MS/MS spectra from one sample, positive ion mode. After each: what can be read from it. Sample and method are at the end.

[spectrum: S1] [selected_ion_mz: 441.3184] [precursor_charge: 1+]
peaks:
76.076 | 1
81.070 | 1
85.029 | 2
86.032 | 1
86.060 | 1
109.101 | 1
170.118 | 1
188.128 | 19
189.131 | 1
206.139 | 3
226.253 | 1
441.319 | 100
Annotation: By mass alone: 86.060 C4H8NO+, 85.029 C4H5O2+, 76.076 C3H10NO+. It comes off at 436 s.

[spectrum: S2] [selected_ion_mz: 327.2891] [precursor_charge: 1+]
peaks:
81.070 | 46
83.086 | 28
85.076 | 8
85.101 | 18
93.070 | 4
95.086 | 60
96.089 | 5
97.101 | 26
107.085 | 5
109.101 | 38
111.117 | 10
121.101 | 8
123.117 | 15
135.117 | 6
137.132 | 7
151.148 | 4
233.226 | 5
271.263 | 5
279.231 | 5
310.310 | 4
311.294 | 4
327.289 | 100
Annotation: A weak lead: MG 17:0, C20H40O4, [M+H-H2O]+. It comes off at 443 s.
Peak assignments: m/z 81.070 C6H9+; m/z 83.086 C6H11+; m/z 85.101 C6H13+; m/z 93.070 C7H9+; m/z 95.086 C7H11+; m/z 97.101 C7H13+; m/z 107.085 C8H11+; m/z 109.101 C8H13+; m/z 111.117 C8H15+; m/z 137.132 C10H17+ (loss of C10H22O3); m/z 151.148 C11H19+ (loss of C9H20O3); m/z 233.226 C17H29+ (loss of C3H10O3); m/z 271.263 C17H35O2+ (loss of C3H4O); m/z 279.231 C18H31O2+ (loss of C2H8O); m/z 327.289 precursor

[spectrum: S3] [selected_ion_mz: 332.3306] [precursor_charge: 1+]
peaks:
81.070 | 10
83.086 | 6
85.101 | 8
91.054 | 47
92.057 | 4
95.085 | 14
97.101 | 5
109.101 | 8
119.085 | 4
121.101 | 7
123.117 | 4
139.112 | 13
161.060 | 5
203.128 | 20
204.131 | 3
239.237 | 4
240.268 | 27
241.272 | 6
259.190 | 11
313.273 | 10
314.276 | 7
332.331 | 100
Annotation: [M]+ of C23H42N; a weak lead is Benzyl-dimethyl-tetradecylammonium, CCCCCCCCCCCCCC[N+](C)(C)Cc1ccccc1 or something close to it. It comes off at 444 s.
Peak assignments: m/z 81.070 C6H9+; m/z 83.086 C6H11+; m/z 85.101 C6H13+; m/z 91.054 C7H7+; m/z 95.085 C7H11+; m/z 97.101 C7H13+; m/z 109.101 C8H13+; m/z 119.085 C9H11+; m/z 240.268 C16H34N+ (loss of C7H8); m/z 332.331 precursor
Candidates for C23H42N [M]+, with the chance of each: 58% Benzyl-dimethyl-tetradecylammonium, CCCCCCCCCCCCCC[N+](C)(C)Cc1ccccc1; 42% other

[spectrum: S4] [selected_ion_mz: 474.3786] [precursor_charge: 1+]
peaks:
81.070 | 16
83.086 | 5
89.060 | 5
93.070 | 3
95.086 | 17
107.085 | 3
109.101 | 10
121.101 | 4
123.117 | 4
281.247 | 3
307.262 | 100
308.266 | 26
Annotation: Ion C26H52NO6+, likely [M+NH4]+ of C26H48O6; structure open. Some main peaks are unassigned, so the spectrum may be mixed. It comes off at 443 s.

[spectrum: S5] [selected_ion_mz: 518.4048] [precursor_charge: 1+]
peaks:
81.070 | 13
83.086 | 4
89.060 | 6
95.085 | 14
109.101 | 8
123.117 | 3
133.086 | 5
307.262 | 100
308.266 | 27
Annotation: Ion C28H56NO7+, likely [M+NH4]+ of C28H52O7; structure open. Some main peaks are unassigned, so the spectrum may be mixed. It comes off at 441 s.

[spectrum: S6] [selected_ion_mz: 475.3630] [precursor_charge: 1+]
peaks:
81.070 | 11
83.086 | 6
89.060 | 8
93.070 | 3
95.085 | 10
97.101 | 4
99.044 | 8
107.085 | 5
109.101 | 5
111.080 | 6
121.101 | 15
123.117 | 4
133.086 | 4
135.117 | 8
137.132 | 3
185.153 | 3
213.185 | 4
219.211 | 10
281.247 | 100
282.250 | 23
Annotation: Tentative formulas, best first: C26H51O7+ (score 0.75, explains 92%). If right, neutral C26H50O7, [M+H]+. If C26H51O7+: peaks explained: 281.247 C18H33O2+, 219.211 C16H27+, 213.185 C13H25O2+, 111.080 C7H11O+, 109.101 C8H13+, 107.085 C8H11+, 99.044 C5H7O2+, 97.101 C7H13+, 95.085 C7H11+, 83.086 C6H11+, 81.070 C6H9+. It comes off at 435 s.

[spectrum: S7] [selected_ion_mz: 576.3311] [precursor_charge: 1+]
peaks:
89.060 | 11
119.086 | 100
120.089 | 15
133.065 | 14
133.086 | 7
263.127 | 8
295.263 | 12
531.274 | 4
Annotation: By mass alone: 119.086 C9H11+, 89.060 C4H9O2+. It comes off at 447 s.

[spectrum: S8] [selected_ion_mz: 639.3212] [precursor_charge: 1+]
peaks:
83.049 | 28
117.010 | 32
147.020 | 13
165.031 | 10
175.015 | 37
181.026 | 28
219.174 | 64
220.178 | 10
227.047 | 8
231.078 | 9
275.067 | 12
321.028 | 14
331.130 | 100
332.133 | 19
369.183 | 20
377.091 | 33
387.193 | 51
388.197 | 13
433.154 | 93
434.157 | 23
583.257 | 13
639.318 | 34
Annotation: Precursor loses C4H8 to 583.257. By mass alone: 83.049 C5H7O+. It comes off at 442 s.

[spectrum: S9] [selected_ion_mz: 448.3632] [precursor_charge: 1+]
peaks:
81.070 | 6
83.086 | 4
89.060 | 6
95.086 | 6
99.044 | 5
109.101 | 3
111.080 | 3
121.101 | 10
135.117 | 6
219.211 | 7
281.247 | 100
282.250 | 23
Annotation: By mass alone: 95.086 C7H11+, 89.060 C4H9O2+, 81.070 C6H9+. Tentative formulas, best first: C24H50NO6+ (score 0.13, explains 71%). It comes off at 438 s.

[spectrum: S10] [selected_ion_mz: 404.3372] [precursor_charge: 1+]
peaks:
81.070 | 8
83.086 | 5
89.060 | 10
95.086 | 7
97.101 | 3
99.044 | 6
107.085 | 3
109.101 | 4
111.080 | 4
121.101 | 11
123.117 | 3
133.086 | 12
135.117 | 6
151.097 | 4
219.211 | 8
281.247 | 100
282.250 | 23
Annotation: The ion is C22H46NO5+. Another ion of the same compound would help confirm this. Some main peaks are unassigned, so the spectrum may be mixed. It comes off at 438 s.

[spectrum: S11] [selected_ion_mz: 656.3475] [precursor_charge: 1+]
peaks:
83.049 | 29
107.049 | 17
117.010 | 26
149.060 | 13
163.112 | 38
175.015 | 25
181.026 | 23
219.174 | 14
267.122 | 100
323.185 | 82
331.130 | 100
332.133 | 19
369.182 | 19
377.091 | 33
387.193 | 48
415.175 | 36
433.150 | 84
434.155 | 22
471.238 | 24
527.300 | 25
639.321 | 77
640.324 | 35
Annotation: Precursor loses NH3 to 639.321. By mass alone: 83.049 C5H7O+. It comes off at 442 s.

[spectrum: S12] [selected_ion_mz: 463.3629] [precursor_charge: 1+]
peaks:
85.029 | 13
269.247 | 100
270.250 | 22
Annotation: Tentative formulas, best first: C25H51O7+ (score 0.66, explains 75%). If right, neutral C25H50O7, [M+H]+. If C25H51O7+: fragments: 269.247 C17H33O2+, 85.029 C4H5O2+. It comes off at 443 s.

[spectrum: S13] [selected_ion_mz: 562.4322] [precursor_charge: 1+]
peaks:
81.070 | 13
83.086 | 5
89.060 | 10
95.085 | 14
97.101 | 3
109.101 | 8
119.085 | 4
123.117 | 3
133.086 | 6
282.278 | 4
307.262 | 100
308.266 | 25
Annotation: [M+NH4]+ of C30H56O8; a weak lead is CCCCCC=CCC=CCCCCCCCC(=O)OCCOCCOCCOCCOCCOCCO or something close to it. Class: Fatty Acyls. It comes off at 440 s.
Peak assignments: m/z 81.070 C6H9+; m/z 83.086 C6H11+; m/z 95.085 C7H11+; m/z 109.101 C8H13+; m/z 307.262 C20H35O2+
Candidates for C30H56O8 [M+NH4]+, with the chance of each: 63% CCCCCC=CCC=CCCCCCCCC(=O)OCCOCCOCCOCCOCCOCCO; 37% other

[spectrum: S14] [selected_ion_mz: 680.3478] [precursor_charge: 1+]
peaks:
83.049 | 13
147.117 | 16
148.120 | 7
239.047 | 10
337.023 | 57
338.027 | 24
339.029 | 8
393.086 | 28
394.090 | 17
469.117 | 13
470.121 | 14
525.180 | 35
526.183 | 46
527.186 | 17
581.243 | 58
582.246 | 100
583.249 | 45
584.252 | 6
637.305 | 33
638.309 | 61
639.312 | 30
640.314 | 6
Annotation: By mass alone: 147.117 C11H15+, 83.049 C5H7O+. It comes off at 449 s.

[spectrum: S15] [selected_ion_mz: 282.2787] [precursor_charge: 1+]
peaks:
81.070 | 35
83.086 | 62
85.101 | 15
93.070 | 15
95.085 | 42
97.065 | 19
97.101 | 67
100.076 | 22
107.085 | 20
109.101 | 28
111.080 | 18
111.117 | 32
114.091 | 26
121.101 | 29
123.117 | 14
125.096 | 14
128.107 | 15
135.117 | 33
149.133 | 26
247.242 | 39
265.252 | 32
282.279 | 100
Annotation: A weak lead: FA 18:1 amide, C18H35NO, [M+H]+. It comes off at 444 s.
Peak assignments: m/z 81.070 C6H9+; m/z 83.086 C6H11+ (loss of C12H25NO); m/z 85.101 C6H13+ (loss of C12H23NO); m/z 93.070 C7H9+ (loss of C11H27NO); m/z 95.085 C7H11+ (loss of C11H25NO); m/z 97.065 C6H9O+ (loss of C12H27N); m/z 97.101 C7H13+ (loss of C11H23NO); m/z 100.076 C5H10NO+ (loss of C13H26); m/z 107.085 C8H11+ (loss of C10H25NO); m/z 109.101 C8H13+ (loss of C10H23NO); m/z 111.080 C7H11O+ (loss of C11H25N); m/z 111.117 C8H15+ (loss of C10H21NO); m/z 114.091 C6H12NO+ (loss of C12H24); m/z 125.096 C8H13O+ (loss of C10H23N); m/z 128.107 C7H14NO+ (loss of C11H22); m/z 149.133 C11H17+ (loss of C7H19NO); m/z 247.242 C18H31+ (loss of H2O + NH3); m/z 265.252 C18H33O+ (loss of NH3); m/z 282.279 precursor

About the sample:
The study covers: Homo sapiens, Propionibacterium acnes
Instrument: Q Exactive
Preparation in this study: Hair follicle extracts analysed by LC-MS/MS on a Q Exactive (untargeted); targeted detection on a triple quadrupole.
Study design: Hair follicle extracts were analysed to detect propimycin, a cyclic peptide potentially produced by Propionibacterium acnes in skin pores. Untargeted LC-MS was combined with targeted analysis. Samples include patient follicle extracts, colony samples, blanks and standards.
Title: hair follicles propimycin detection
MassIVE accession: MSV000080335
